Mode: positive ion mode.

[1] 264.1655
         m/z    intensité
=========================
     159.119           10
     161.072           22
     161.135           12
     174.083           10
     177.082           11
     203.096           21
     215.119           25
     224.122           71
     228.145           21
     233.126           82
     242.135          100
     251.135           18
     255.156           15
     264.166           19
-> Neutral losses: 2 H2O to 228.145. No formula scored well. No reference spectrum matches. Observed at 276 s.

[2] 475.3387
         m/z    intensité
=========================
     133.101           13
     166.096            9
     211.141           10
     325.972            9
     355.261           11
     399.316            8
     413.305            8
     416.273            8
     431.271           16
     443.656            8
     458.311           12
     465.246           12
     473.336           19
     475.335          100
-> Ion formula probably C29H47O5+. This scan alone may not settle the call. Observed at 276 s.

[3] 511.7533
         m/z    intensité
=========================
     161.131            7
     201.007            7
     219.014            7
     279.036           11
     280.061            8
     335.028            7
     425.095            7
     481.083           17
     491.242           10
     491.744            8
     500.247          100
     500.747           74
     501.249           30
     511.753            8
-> No formula scored well. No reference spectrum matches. Observed at 277 s.

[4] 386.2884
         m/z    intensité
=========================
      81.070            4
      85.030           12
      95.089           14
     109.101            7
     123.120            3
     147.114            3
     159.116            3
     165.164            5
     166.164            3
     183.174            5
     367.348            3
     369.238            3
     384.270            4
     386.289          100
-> Ion formula probably C21H40NO5+. Observed at 282 s.

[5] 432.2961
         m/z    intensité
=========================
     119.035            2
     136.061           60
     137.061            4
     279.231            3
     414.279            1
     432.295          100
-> C23H38N5O3+; most likely C23H37N5O3 as [M+H]+. No structure assigned. Confidence 0.74. Observed at 282 s.
Chance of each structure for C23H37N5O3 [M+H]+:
  O=C(O)CCCCCCCCCCCCCCCCC(=O)Nc1ncnc2nc[nH]c12 (in silico) (0.15)
  10-(6-aminopurin-9-yl)-8-oxooctadecanoic acid, CCCCCCCCC(CC(=O)CCCCCCC(=O)O)n1cnc2c(N)ncnc21 (0.06)
  not listed (0.79)
Assigned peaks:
  432.295 = C23H38N5O3+ precursor
  279.231 = C18H31O2+
  137.061 = C8H9O2+
  136.061 = C5H6N5+

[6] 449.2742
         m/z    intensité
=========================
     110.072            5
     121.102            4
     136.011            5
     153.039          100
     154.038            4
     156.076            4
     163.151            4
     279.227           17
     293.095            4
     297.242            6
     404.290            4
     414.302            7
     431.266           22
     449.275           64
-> Neutral losses: H2O to 431.266. Tentative formulas, best first: C23H37N4O5+ 0.25. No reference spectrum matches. Observed at 282 s.

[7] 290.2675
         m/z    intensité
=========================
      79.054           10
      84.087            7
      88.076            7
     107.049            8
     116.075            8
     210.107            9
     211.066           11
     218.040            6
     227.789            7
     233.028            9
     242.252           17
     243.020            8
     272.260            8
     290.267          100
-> Ion formula probably C16H36NO3+. This scan alone may not settle the call. Observed at 283 s.

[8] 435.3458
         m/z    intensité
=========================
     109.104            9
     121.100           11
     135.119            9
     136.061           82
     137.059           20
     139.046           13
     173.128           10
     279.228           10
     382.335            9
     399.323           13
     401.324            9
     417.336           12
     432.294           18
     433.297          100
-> Ion formula probably C27H47O4+. Much of the strong signal is not assigned to this ion. Observed at 284 s.

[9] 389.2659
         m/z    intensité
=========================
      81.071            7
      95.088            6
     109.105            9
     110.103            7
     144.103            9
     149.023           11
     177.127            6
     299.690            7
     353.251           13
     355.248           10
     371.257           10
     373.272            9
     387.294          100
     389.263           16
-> Ion formula probably C24H37O4+. This scan alone may not settle the call. Much of the strong signal is not assigned to this ion. Observed at 287 s.

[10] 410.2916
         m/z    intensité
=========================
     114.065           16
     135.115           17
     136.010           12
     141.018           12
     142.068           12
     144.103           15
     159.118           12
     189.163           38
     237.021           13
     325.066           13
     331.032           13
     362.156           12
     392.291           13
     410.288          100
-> Ion formula probably C23H40NO5+. This scan alone may not settle the call. Observed at 288 s.

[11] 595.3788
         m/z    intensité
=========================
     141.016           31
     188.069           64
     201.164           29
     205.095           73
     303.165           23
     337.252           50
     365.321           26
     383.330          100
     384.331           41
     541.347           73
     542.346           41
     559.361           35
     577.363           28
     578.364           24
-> Ion formula probably C33H55O9+. This scan alone may not settle the call. Observed at 289 s.

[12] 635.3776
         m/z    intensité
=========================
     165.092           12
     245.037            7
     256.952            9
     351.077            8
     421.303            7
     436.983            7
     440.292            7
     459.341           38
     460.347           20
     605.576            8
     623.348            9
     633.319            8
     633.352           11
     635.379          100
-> Ion formula probably C33H56NaO10+. This scan alone may not settle the call. Observed at 289 s.

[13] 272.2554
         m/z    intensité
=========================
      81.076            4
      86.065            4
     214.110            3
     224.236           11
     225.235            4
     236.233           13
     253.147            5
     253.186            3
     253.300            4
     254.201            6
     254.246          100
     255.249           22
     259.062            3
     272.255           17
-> C16H34NO2+; most likely C16H33NO2 as [M+H]+. No structure assigned. This scan alone may not settle the call. Confidence 0.71. Observed at 290 s.
Assigned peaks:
  272.255 = C16H34NO2+ precursor
  254.246 = C16H32NO+
  224.236 = C15H30N+

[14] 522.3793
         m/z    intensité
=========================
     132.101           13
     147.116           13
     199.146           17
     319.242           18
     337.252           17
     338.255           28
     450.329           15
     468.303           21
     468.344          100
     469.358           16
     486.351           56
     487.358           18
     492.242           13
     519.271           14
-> The ion is C30H52NO6+. This scan alone may not settle the call. Confidence 0.93. Observed at 290 s.
Chance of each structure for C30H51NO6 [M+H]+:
  CC(CCC(=O)NCCCCCC(=O)O)C1CCC2C3C(O)CC4CC(O)CCC4(C)C3CC(O)C12C (0.19)
  CCOC(=O)CCCNC(=O)CCC(C)C1CCC2C3C(O)CC4CC(O)CCC4(C)C3CC(O)C12C (0.07)
  COC(=O)C(NC(=O)CCC(C)C1CCC2C3C(O)CC4CC(O)CCC4(C)C3CC(O)C12C)C(C)C (0.05)
  not listed (0.69)
Assigned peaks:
  486.351 = C30H48NO4+
  468.344 = C30H46NO3+
  338.255 = C16H36NO6+
  199.146 = C15H19+
  147.116 = C11H15+
  132.101 = C6H14NO2+

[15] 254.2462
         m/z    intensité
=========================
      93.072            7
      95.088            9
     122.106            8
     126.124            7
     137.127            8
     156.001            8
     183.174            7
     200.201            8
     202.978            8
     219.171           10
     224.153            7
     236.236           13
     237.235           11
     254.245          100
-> Ion formula probably C16H32NO+. Observed at 291 s.

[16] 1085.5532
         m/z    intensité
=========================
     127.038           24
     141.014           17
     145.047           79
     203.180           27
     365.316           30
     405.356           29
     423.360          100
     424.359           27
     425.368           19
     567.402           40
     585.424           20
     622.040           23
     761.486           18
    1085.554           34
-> Ion formula probably C54H85O22+. Confidence 0.58. Observed at 291 s.
Chance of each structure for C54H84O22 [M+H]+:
  CC1=C(O)C(=O)CC(OC2CC(C)(C)CC3C4=CCC5C6(C)CCC(OC7OC(C(=O)O)C(O)C(O)C7OC7OC(CO)C(O)C(O)C7OC7OC(CO)C(O)C(O)C7O)C(C)(CO)C6CCC5(C)C4(C)CCC23C)O1 (0.39)
  not listed (0.61)
Assigned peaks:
  1085.554 = C54H85O22+ precursor
  423.360 = C30H47O+
  405.356 = C23H49O5+
  365.316 = C27H41+
  203.180 = C15H23+
  145.047 = C6H9O4+
  127.038 = C6H7O3+

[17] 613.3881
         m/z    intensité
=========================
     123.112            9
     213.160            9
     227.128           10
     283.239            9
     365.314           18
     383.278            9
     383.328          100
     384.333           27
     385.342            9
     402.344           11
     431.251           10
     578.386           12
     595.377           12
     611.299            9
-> Ion formula probably C33H57O10+. Confidence 0.58. Observed at 291 s.
Chance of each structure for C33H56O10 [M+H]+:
  cholestane-3,7,12,25-tetrol-3-glucuronide, CC(CCCC(C)(C)O)C1CCC2C3C(O)CC4CC(OC5OC(C(=O)O)C(O)C(O)C5O)CCC4(C)C3CC(O)C12C (0.16)
  not listed (0.84)
Assigned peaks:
  595.377 = C33H55O9+
  385.342 = C27H45O+
  383.328 = C27H43O+
  383.278 = C22H39O5+
  283.239 = C21H31+
  227.128 = C12H19O4+

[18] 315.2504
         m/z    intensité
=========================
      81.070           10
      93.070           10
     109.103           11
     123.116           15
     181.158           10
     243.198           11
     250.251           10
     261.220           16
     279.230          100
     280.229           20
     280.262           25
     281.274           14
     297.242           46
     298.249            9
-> Ion formula probably C18H35O4+. Confidence 0.86. Observed at 292 s.
Assigned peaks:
  297.242 = C18H33O3+
  279.230 = C18H31O2+
  261.220 = C18H29O+
  181.158 = C12H21O+
  123.116 = C9H15+
  93.070 = C7H9+
  81.070 = C6H9+

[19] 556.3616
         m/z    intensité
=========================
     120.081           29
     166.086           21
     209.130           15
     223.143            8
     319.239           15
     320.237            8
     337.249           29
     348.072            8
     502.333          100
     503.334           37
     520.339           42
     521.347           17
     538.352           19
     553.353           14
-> Likely Phe-CA, CC(CCC(=O)NC(Cc1ccccc1)C(=O)O)C1CCC2C3C(O)CC4CC(O)CCC4(C)C3CC(O)C12C or a close isomer (C33H49NO6, [M+H]+). Likely class: Steroids and steroid derivatives. Confidence 0.90. Observed at 293 s.
Chance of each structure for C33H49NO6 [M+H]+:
  Phe-CA, CC(CCC(=O)NC(Cc1ccccc1)C(=O)O)C1CCC2C3C(O)CC4CC(O)CCC4(C)C3CC(O)C12C (0.42)
  not listed (0.58)
Assigned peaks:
  538.352 = C33H48NO5+
  520.339 = C33H46NO4+
  502.333 = C33H44NO3+
  337.249 = C24H33O+
  320.237 = C23H30N+
  319.239 = C24H31+
  209.130 = C16H17+
  166.086 = C9H12NO2+
  120.081 = C8H10N+

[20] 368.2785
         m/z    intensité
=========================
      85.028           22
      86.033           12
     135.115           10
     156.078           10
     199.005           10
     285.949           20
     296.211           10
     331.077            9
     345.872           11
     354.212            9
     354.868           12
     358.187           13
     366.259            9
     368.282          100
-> Ion formula probably C21H38NO4+. Observed at 294 s.

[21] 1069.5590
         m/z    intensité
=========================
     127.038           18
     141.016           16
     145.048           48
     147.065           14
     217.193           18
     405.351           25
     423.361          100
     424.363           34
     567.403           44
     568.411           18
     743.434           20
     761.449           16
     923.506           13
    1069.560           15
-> Tentatively Soyasaponin bg, CC1=C(O)C(=O)CC(OC2CC(C)(C)CC3C4=CCC5C6(C)CCC(OC7OC(C(=O)O)C(O)C(O)C7OC7OC(CO)C(O)C(O)C7OC7OC(C)C(O)C(O)C7O)C(C)(CO)C6CCC5(C)C4(C)CCC23C)O1 or a related isomer (C54H84O21, [M+H]+). Confidence 0.69. Observed at 296 s.
Chance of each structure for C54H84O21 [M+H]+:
  Soyasaponin bg, CC1=C(O)C(=O)CC(OC2CC(C)(C)CC3C4=CCC5C6(C)CCC(OC7OC(C(=O)O)C(O)C(O)C7OC7OC(CO)C(O)C(O)C7OC7OC(C)C(O)C(O)C7O)C(C)(CO)C6CCC5(C)C4(C)CCC23C)O1 (0.69)
  not listed (0.31)
Assigned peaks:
  1069.560 = C54H85O21+ precursor
  423.361 = C30H47O+
  217.193 = C16H25+
  147.065 = C6H11O4+
  145.048 = C6H9O4+
  141.016 = C6H5O4+
  127.038 = C6H7O3+

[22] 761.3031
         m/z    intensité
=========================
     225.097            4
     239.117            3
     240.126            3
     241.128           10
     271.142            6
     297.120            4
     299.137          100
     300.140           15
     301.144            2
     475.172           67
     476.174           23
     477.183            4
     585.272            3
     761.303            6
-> Ion formula probably C39H45N4O12+. Confidence 0.69. Observed at 296 s.
Chance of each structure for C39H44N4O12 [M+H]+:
  Bilirubin glucuronide, C=CC1=C(C)C(=Cc2[nH]c(Cc3[nH]c(C=C4NC(=O)C(C)=C4C=C)c(C)c3CCC(=O)O)c(CCC(=O)OC3OC(C(=O)O)C(O)C(O)C3O)c2C)NC1=O (0.30)
  mono(glucosyluronic acid)bilirubin, C=CC1=C(C)C(=Cc2[nH]c(Cc3[nH]c(C=C4NC(=O)C(C)=C4C=C)c(C)c3CCC(=O)OC3OC(C(=O)O)C(O)C(O)C3O)c(CCC(=O)O)c2C)NC1=O (0.12)
  C=CC1=C(C)C(=Cc2[nH]c(Cc3[nH]c(C=C4NC(=O)C(C)=C4C=C)c(C)c3CCC(=O)O)c(CCC(=O)OC3C(O)OC(C(=O)O)C(O)C3O)c2C)NC1=O (0.08)
  not listed (0.50)

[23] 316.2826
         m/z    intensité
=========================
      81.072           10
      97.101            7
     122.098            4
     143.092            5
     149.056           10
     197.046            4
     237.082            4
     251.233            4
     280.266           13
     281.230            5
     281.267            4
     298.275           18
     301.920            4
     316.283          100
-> Ion formula probably C18H38NO3+. Observed at 296 s.

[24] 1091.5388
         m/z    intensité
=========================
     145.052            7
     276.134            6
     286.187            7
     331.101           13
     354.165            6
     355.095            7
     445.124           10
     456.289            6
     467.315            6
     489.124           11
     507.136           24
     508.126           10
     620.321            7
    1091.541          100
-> Likely Soyasaponin bg, CC1=C(O)C(=O)CC(OC2CC(C)(C)CC3C4=CCC5C6(C)CCC(OC7OC(C(=O)O)C(O)C(O)C7OC7OC(CO)C(O)C(O)C7OC7OC(C)C(O)C(O)C7O)C(C)(CO)C6CCC5(C)C4(C)CCC23C)O1 or a close isomer (C54H84O21, [M+Na]+). Confidence 0.80. Observed at 296 s.
Chance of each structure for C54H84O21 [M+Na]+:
  Soyasaponin bg, CC1=C(O)C(=O)CC(OC2CC(C)(C)CC3C4=CCC5C6(C)CCC(OC7OC(C(=O)O)C(O)C(O)C7OC7OC(CO)C(O)C(O)C7OC7OC(C)C(O)C(O)C7O)C(C)(CO)C6CCC5(C)C4(C)CCC23C)O1 (0.80)
  not listed (0.20)

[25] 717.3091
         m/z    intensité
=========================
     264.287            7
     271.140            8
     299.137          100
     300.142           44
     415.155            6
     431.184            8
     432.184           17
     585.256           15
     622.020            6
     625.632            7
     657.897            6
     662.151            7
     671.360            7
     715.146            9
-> Ion formula probably C38H45N4O10+. This scan alone may not settle the call. Confidence 0.72. Observed at 299 s.
Chance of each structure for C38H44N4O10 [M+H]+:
  C=CC1=C(C)C(=Cc2[nH]c(Cc3[nH]c(C=C4NC(=O)C(C)=C4C=C)c(C)c3CCC(=O)O)c(CCC(=O)OC3OCC(O)C(O)C3O)c2C)NC1=O (0.25)
  not listed (0.75)

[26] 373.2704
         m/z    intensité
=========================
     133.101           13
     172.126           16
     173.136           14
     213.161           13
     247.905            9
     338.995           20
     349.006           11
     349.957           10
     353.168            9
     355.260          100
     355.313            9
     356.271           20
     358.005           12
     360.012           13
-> Ion formula probably C24H37O3+. Likely class: Steroids and steroid derivatives. Confidence 0.84. Observed at 303 s.
Assigned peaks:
  355.260 = C24H35O2+
  213.161 = C16H21+
  133.101 = C10H13+

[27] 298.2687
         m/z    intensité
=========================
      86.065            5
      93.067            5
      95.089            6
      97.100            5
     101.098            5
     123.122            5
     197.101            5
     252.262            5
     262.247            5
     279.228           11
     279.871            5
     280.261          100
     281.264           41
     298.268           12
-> Ion formula probably C18H36NO2+. This scan alone may not settle the call. Confidence 0.89. Observed at 304 s.
Assigned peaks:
  280.261 = C18H34NO+
  97.100 = C7H13+

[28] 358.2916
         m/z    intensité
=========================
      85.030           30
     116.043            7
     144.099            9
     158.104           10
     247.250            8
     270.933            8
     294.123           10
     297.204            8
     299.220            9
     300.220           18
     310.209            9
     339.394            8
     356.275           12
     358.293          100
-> Ion formula probably C20H40NO4+. This scan alone may not settle the call. Observed at 306 s.

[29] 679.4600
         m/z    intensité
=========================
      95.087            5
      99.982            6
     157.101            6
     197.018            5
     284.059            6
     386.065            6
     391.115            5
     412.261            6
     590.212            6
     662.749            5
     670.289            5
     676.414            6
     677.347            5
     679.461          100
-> Ion formula probably C33H68NaO12+. Another ion of the same compound would help confirm this. Observed at 307 s.

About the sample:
Source: Homo sapiens
Acquired on: impact
Time: day 12
Material: feces
Method: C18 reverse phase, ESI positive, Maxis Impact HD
Extract: ethanol-water (9:1)
Clinical group: healthy
Title: Malawi Legume Study
MassIVE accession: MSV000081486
